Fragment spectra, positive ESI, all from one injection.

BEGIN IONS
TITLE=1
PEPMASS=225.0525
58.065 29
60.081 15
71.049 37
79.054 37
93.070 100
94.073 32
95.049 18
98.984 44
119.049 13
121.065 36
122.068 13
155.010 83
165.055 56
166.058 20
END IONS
Small ions: 121.065 C8H9O+, 79.054 C6H7+, 71.049 C4H7O+. Retention time: 3.0 min.

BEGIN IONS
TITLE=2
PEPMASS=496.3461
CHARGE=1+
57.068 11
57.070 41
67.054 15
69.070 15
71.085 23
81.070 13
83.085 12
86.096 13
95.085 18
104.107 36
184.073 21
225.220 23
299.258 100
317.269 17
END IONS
Tentative composition C24H50NO9+. (p = 0.86). Retention time: 7.6 min.

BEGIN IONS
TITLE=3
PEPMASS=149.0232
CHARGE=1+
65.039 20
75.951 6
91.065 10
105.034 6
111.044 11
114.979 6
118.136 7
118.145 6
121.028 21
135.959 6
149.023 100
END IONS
Precursor loses CO to 121.028, CO2 to 105.034. Ion formula C8H5O3+; adduct and structure open. Retention time: 8.3 min.

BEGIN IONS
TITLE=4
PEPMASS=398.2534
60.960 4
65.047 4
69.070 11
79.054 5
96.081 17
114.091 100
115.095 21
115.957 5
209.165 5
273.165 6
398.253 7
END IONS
Tentative composition C21H36NO6+. Another ion of the same compound would help confirm this. (p = 0.69). Retention time: 4.6 min.

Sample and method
Species: Mus musculus
MS platform: Q Exactive
Genotype: heterozygous Baat knockout
Material: feces
Extract: 70% methanol
Study: BAAT knockout mouse metabolome
Repository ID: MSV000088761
